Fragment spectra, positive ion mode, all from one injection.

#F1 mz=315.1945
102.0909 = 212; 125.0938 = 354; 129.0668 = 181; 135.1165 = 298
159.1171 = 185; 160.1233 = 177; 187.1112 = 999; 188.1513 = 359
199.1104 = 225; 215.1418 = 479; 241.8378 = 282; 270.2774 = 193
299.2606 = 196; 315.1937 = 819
Ion formula probably C20H27O3+. RT 255 s.

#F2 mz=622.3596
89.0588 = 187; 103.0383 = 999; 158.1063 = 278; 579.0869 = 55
By mass alone: 103.0383 C4H7O3+, 89.0588 C4H9O2+. Often a marker: 89.0588 (polyethylene glycol unit); isomers are possible. RT 169 s.

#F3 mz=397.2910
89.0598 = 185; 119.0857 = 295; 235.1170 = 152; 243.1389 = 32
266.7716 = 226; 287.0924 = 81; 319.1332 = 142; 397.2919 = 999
By mass alone: 119.0857 C9H11+, 89.0598 C4H9O2+. Often a marker: 89.0598 (polyethylene glycol unit); isomers are possible. RT 187 s.

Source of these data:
Instrument: 6545 Q-TOF LC/MS
Run details: run type: blank; method: Agilent 6545 Q-TOF LC/MS
Project: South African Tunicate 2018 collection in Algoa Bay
Tags: tunicate, Didemnum, lissoclinum, Proteobacteria, Natural Product, South African
Repository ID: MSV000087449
